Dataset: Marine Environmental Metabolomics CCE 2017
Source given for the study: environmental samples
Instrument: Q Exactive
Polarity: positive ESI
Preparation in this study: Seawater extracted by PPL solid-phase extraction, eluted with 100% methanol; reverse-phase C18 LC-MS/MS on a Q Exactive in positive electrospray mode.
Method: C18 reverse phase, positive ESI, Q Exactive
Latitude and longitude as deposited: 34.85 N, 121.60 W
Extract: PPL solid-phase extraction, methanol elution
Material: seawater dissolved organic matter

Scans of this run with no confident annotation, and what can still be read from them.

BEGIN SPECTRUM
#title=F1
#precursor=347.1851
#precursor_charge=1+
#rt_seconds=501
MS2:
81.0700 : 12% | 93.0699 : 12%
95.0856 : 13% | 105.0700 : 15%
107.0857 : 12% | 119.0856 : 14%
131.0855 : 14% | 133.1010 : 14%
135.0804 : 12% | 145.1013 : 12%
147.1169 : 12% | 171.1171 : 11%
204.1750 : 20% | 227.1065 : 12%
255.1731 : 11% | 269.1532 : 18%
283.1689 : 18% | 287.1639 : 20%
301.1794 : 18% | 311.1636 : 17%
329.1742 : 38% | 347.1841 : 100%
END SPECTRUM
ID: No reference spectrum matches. No formula scored well. By mass alone: 147.1169 C11H15+, 135.0804 C9H11O+, 131.0855 C10H11+, 119.0856 C9H11+, 105.0700 C8H9+, 95.0856 C7H11+, 93.0699 C7H9+, 81.0700 C6H9+.

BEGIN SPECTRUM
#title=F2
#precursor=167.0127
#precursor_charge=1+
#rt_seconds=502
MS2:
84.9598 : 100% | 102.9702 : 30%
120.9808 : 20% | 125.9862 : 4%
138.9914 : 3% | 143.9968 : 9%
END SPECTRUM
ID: Reads as inorganic or metal-containing ion. Confidence 0.80.

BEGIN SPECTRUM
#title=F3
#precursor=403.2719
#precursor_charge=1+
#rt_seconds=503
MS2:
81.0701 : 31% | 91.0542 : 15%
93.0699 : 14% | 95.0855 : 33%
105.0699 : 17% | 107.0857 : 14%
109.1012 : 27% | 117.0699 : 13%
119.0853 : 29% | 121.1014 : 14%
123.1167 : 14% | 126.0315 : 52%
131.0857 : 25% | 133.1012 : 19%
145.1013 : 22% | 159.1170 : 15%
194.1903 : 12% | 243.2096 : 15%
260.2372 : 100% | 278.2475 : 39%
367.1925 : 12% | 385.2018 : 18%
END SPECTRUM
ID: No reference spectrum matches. No formula scored well. By mass alone: 159.1170 C12H15+, 131.0857 C10H11+, 119.0853 C9H11+, 109.1012 C8H13+, 105.0699 C8H9+, 95.0855 C7H11+, 91.0542 C7H7+, 81.0701 C6H9+.

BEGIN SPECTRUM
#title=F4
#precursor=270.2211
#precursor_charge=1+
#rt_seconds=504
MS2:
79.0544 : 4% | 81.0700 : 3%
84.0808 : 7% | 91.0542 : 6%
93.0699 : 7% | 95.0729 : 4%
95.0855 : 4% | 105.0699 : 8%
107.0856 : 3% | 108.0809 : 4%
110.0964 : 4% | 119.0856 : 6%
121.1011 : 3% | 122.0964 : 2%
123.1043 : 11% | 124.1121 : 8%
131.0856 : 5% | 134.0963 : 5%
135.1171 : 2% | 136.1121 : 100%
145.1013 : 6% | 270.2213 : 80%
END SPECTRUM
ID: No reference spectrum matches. No formula scored well. By mass alone: 136.1121 C9H14N+, 124.1121 C8H14N+, 119.0856 C9H11+, 105.0699 C8H9+, 93.0699 C7H9+, 91.0542 C7H7+, 84.0808 C5H10N+.

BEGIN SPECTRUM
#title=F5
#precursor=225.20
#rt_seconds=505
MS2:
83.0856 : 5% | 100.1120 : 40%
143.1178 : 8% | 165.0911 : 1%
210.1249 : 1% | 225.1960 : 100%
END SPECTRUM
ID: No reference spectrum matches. No formula scored well.

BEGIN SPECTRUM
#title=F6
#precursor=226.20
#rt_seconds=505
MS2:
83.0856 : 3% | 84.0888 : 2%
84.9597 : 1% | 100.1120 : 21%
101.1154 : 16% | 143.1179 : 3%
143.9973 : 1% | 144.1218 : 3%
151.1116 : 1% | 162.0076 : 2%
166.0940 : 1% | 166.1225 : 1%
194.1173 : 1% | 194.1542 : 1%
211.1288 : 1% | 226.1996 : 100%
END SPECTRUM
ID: [M+H]+ of C13H24N2O, probably Dicyclohexylurea, O=C(NC1CCCCC1)NC1CCCCC1. The selected precursor is its M+1 isotope peak. Confidence 0.89.

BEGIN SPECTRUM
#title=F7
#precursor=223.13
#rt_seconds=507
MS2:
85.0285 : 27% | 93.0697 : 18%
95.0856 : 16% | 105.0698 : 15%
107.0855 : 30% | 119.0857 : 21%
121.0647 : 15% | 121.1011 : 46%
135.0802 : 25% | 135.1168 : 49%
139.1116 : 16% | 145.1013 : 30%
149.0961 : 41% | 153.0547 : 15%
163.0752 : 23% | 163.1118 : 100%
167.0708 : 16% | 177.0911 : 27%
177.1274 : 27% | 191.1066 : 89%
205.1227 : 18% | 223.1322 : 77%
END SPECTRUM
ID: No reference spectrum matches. No formula scored well. By mass alone: 149.0961 C10H13O+, 95.0856 C7H11+, 85.0285 C4H5O2+.

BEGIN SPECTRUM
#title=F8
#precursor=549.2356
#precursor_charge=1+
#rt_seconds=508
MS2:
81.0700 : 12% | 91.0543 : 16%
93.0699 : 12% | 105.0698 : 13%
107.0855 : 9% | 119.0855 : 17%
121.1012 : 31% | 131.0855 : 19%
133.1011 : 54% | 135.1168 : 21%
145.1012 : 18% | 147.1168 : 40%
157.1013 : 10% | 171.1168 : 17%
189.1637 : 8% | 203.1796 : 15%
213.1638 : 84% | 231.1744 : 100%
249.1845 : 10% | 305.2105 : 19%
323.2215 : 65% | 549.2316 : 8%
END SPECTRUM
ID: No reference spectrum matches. No formula scored well. By mass alone: 171.1168 C13H15+, 147.1168 C11H15+, 135.1168 C10H15+, 131.0855 C10H11+, 121.1012 C9H13+, 119.0855 C9H11+, 105.0698 C8H9+, 91.0543 C7H7+.

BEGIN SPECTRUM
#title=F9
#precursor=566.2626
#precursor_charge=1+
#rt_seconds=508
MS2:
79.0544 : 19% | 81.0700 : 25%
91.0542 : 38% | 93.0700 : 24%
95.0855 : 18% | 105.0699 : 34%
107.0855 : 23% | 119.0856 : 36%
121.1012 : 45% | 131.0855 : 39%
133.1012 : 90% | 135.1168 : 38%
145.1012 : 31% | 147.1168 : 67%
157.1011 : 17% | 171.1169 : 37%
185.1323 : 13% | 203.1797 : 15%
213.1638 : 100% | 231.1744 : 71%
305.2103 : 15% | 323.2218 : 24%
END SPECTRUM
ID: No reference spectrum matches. No formula scored well. By mass alone: 171.1169 C13H15+, 147.1168 C11H15+, 135.1168 C10H15+, 131.0855 C10H11+, 121.1012 C9H13+, 119.0856 C9H11+, 105.0699 C8H9+, 91.0542 C7H7+.

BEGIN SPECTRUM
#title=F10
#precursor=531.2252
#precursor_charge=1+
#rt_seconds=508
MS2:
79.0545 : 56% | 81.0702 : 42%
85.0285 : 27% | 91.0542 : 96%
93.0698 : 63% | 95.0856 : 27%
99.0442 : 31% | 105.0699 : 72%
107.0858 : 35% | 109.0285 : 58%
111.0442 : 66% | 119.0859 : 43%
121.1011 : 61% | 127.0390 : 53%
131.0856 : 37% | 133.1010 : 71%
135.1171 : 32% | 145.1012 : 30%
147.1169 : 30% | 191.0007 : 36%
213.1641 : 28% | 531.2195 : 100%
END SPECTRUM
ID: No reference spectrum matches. No formula scored well. By mass alone: 127.0390 C6H7O3+, 121.1011 C9H13+, 111.0442 C6H7O2+, 109.0285 C6H5O2+, 105.0699 C8H9+, 93.0698 C7H9+, 91.0542 C7H7+, 79.0545 C6H7+.

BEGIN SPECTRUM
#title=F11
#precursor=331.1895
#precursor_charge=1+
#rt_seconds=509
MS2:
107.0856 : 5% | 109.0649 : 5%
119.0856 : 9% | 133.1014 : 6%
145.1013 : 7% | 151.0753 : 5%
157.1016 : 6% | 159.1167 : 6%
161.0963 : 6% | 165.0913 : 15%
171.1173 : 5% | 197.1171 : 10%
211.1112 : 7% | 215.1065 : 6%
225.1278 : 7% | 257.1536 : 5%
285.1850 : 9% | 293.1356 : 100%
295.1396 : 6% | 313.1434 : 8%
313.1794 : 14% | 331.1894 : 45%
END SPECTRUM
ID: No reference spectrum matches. No formula scored well. By mass alone: 171.1173 C13H15+, 159.1167 C12H15+, 119.0856 C9H11+, 109.0649 C7H9O+, 107.0856 C8H11+.

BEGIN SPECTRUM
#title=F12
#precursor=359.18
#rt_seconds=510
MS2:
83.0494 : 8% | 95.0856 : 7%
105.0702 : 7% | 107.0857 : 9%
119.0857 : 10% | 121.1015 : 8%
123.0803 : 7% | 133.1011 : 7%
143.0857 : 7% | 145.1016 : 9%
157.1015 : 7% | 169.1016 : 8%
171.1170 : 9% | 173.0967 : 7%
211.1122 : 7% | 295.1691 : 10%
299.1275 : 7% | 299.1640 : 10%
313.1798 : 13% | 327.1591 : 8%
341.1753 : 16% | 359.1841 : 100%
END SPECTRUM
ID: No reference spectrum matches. No formula scored well. By mass alone: 171.1170 C13H15+, 169.1016 C13H13+, 121.1015 C9H13+, 119.0857 C9H11+, 107.0857 C8H11+, 105.0702 C8H9+, 95.0856 C7H11+, 83.0494 C5H7O+.

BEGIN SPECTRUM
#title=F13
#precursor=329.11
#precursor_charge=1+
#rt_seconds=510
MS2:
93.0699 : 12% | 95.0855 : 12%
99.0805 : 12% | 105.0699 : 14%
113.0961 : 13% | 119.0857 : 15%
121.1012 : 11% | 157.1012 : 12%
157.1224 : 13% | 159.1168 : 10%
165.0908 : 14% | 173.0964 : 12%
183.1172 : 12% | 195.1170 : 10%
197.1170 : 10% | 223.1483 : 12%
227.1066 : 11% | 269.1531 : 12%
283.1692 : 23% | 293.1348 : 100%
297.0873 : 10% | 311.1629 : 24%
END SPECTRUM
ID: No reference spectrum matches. No formula scored well. By mass alone: 121.1012 C9H13+, 119.0857 C9H11+, 113.0961 C7H13O+, 105.0699 C8H9+, 99.0805 C6H11O+, 95.0855 C7H11+, 93.0699 C7H9+.

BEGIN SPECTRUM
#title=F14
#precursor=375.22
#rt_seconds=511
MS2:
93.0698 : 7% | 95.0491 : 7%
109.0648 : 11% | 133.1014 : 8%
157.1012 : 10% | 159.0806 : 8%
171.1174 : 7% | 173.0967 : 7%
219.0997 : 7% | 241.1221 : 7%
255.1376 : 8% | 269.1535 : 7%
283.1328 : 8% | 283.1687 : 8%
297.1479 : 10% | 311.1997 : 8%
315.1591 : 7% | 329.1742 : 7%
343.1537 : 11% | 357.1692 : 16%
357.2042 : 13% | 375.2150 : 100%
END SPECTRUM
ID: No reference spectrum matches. No formula scored well. By mass alone: 171.1174 C13H15+, 109.0648 C7H9O+, 95.0491 C6H7O+, 93.0698 C7H9+.

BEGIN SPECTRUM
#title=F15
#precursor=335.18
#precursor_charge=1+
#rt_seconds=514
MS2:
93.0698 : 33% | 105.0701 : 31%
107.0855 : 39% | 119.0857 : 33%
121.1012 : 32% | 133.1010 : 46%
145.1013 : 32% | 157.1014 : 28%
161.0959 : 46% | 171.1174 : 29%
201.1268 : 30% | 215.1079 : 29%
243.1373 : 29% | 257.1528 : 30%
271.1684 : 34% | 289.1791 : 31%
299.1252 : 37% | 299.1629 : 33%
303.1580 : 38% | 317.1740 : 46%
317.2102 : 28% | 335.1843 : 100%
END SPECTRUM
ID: Likely calcium adduct ion: CaC14H33NO3S+. Confidence 0.52.

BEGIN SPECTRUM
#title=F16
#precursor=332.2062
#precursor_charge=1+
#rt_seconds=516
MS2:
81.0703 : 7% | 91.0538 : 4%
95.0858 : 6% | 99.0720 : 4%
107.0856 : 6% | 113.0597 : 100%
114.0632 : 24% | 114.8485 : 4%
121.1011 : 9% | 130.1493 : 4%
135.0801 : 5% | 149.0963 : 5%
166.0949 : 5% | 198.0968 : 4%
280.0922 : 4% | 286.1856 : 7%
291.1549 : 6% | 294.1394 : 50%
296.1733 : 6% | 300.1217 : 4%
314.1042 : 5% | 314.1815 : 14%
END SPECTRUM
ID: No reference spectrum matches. No formula scored well. By mass alone: 121.1011 C9H13+, 113.0597 C6H9O2+, 107.0856 C8H11+, 95.0858 C7H11+, 81.0703 C6H9+.

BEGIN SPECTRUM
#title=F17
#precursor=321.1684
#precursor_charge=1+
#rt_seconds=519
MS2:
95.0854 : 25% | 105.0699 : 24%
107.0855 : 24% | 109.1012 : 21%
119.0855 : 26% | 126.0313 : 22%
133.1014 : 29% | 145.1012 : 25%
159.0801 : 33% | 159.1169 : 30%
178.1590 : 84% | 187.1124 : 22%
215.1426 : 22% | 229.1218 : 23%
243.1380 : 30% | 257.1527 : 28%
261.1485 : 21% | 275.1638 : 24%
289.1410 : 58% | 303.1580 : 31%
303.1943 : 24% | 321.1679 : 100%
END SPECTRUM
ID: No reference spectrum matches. No formula scored well. By mass alone: 159.1169 C12H15+, 119.0855 C9H11+, 109.1012 C8H13+, 107.0855 C8H11+, 105.0699 C8H9+, 95.0854 C7H11+.

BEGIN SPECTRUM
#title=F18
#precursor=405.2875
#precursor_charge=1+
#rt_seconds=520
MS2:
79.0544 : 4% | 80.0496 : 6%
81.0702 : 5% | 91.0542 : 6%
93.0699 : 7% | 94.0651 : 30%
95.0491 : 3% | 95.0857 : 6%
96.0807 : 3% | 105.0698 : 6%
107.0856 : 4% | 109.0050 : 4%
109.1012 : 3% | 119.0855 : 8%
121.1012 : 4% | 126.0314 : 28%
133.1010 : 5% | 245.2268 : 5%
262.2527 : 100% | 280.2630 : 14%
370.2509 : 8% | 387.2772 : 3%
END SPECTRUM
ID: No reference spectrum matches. No formula scored well. By mass alone: 119.0855 C9H11+, 105.0698 C8H9+, 95.0857 C7H11+, 94.0651 C6H8N+, 93.0699 C7H9+, 91.0542 C7H7+, 81.0702 C6H9+, 80.0496 C5H6N+.

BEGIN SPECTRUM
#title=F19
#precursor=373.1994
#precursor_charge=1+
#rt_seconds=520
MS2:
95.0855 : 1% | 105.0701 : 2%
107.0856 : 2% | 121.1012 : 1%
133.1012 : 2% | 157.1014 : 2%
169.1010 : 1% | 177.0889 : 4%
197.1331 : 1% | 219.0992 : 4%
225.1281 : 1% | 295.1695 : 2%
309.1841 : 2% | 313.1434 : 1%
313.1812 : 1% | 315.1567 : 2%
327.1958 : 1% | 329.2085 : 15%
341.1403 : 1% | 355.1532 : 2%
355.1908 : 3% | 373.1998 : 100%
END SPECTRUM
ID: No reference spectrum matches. No formula scored well. By mass alone: 169.1010 C13H13+, 121.1012 C9H13+, 107.0856 C8H11+, 105.0701 C8H9+, 95.0855 C7H11+.

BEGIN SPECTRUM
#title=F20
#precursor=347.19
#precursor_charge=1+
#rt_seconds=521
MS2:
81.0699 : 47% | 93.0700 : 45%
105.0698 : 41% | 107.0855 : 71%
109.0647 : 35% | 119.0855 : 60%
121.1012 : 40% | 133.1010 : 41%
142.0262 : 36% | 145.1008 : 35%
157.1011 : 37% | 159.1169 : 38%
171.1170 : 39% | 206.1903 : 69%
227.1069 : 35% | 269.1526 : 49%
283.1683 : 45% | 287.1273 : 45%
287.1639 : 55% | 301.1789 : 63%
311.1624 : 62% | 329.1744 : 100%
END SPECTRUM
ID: Likely calcium adduct ion: CaC16H34NO2Cl+. Confidence 0.64.

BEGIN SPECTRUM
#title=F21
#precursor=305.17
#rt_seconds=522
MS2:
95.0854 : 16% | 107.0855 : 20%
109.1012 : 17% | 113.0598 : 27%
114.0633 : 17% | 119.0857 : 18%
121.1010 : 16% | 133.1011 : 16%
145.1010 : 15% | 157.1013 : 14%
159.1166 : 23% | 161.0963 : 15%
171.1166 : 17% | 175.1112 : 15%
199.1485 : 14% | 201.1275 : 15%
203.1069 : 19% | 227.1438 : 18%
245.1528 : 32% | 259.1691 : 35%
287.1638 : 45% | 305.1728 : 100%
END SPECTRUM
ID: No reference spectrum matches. No formula scored well. By mass alone: 159.1166 C12H15+, 121.1010 C9H13+, 119.0857 C9H11+, 113.0598 C6H9O2+, 109.1012 C8H13+, 107.0855 C8H11+, 95.0854 C7H11+.

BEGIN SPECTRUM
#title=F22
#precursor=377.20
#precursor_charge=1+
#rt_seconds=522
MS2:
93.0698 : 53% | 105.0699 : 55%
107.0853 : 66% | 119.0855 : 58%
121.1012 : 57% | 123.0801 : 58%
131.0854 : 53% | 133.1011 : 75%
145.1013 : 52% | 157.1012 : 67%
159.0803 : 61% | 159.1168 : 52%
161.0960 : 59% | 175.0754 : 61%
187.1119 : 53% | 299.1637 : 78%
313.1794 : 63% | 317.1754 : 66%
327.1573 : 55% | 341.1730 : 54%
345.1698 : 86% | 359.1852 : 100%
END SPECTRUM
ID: Likely calcium adduct ion: CaC17H36NO3Cl+. Confidence 0.51.
